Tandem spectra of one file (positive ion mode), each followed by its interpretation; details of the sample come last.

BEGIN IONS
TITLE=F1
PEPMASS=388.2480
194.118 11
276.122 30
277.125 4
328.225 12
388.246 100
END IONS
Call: Ion formula probably C21H35NNaO4+. This scan alone may not settle the call. Estimated probability 0.69. tR 3.8 min.
Assigned peaks: 194.118 C11H16NO2+ | 276.122 C13H19NNaO4+ | 328.225 C19H31NNaO2+ | 388.246 C21H35NNaO4+ precursor

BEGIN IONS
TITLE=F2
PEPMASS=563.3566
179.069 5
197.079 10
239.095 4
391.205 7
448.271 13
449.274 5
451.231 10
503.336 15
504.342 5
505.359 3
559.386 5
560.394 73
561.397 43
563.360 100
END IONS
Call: Ion formula probably C30H52NaO8+. Some main peaks are unassigned, so the spectrum may be mixed. tR 5.1 min.

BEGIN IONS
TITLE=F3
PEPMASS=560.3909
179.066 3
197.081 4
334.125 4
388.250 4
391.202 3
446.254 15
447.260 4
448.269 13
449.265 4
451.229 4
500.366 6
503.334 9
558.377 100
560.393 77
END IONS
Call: Ion formula probably C31H55NNaO6+. This scan alone may not settle the call. tR 5.1 min.

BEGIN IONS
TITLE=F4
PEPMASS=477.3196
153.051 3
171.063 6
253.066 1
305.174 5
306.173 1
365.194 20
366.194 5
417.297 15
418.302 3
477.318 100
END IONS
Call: Ion formula probably C26H46NaO6+. Estimated probability 0.62. tR 5.1 min.
Assigned peaks: 153.051 C6H10NaO3+ | 171.063 C6H12NaO4+ | 305.174 C16H26NaO4+ | 365.194 C18H30NaO6+ | 417.297 C24H42NaO4+ | 477.318 C26H46NaO6+ precursor

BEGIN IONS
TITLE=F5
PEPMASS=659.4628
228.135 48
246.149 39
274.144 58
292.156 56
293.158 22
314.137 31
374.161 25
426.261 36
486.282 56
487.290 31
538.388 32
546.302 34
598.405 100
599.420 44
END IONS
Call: Likely formula C36H64N2O7 ([M+Na]+, ion C36H64N2NaO7+). This scan alone may not settle the call. Estimated probability 0.77. tR 5.2 min.
Assigned peaks: 228.135 C13H19NNaO+ | 246.149 C15H20NO2+ | 274.144 C16H20NO3+ | 292.156 C16H22NO4+ | 374.161 C18H25NNaO6+ | 426.261 C24H37NNaO4+ | 486.282 C26H41NNaO6+ | 598.405 C34H57NNaO6+

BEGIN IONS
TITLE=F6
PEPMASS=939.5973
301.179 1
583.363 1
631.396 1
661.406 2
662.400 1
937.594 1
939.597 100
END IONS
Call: Tentatively CC(C)(C)c1cc(CCC(=O)OCC(CO)(COC(=O)CCc2cc(C(C)(C)C)c(O)c(C(C)(C)C)c2)COC(=O)CCc2cc(C(C)(C)C)c(O)c(C(C)(C)C)c2)cc(C(C)(C)C)c1O (C56H84O10, [M+Na]+). Estimated probability 0.63. tR 5.5 min.
Candidates for C56H84O10 [M+Na]+, with the chance of each: CC(C)(C)c1cc(CCC(=O)OCC(CO)(COC(=O)CCc2cc(C(C)(C)C)c(O)c(C(C)(C)C)c2)COC(=O)CCc2cc(C(C)(C)C)c(O)c(C(C)(C)C)c2)cc(C(C)(C)C)c1O, p=63% | other, p=37%

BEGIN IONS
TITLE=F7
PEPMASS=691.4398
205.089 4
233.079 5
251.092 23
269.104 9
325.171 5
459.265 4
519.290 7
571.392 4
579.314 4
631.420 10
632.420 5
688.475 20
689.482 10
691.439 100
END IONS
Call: Ion formula probably C37H64NaO10+. Estimated probability 0.58. tR 5.5 min.
Assigned peaks: 251.092 C13H15O5+ | 269.104 C13H17O6+ | 519.290 C27H44NaO8+ | 571.392 C33H56NaO6+ | 579.314 C29H48NaO10+ | 691.439 C37H64NaO10+ precursor

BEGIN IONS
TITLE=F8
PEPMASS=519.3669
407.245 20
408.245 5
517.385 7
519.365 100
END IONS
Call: Likely formula C29H52O6 ([M+Na]+, ion C29H52NaO6+). tR 5.7 min.

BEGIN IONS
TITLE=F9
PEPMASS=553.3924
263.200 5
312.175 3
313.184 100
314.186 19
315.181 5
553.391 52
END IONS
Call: Likely formula C30H58O5S ([M+Na]+, ion C30H58NaO5S+). Estimated probability 0.71. tR 6.0 min.
Candidates for C30H58O5S [M+Na]+, with the chance of each: Didodecyl 3,3'-sulphinylbispropionate, CCCCCCCCCCCCOC(=O)CC[S+]([O-])CCC(=O)OCCCCCCCCCCCC, p=37% | other, p=63%

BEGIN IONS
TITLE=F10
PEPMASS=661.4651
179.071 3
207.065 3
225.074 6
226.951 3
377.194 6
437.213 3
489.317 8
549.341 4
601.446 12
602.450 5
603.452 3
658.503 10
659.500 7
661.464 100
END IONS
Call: Likely formula C37H66O8 ([M+Na]+, ion C37H66NaO8+). This scan alone may not settle the call. Estimated probability 0.74. tR 6.4 min.
Assigned peaks: 179.071 C10H11O3+ | 207.065 C11H11O4+ | 377.194 C19H30NaO6+ | 437.213 C21H34NaO8+ | 489.317 C27H46NaO6+ | 549.341 C29H50NaO8+ | 661.464 C37H66NaO8+ precursor

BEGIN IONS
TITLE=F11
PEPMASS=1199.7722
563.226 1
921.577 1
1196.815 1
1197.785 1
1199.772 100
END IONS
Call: Likely Antioxidant 1010, CC(C)(C)c1cc(CCC(=O)OCC(COC(=O)CCc2cc(C(C)(C)C)c(O)c(C(C)(C)C)c2)(COC(=O)CCc2cc(C(C)(C)C)c(O)c(C(C)(C)C)c2)COC(=O)CCc2cc(C(C)(C)C)c(O)c(C(C)(C)C)c2)cc(C(C)(C)C)c1O (C73H108O12, [M+Na]+). tR 6.6 min.

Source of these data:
Source given for the study: Actnobacteria
Mass spectrometer: Bruker micrOTOF-QII
Preparation in this study: Marine actinobacterial strains cultured and extracted; analysed by LC-MS on a Bruker micrOTOF-QII.
Strain: CNX834
Method: Bruker micrOTOF-QII LC-MS
Project: Actinobacteria - 1000Strains
Accession: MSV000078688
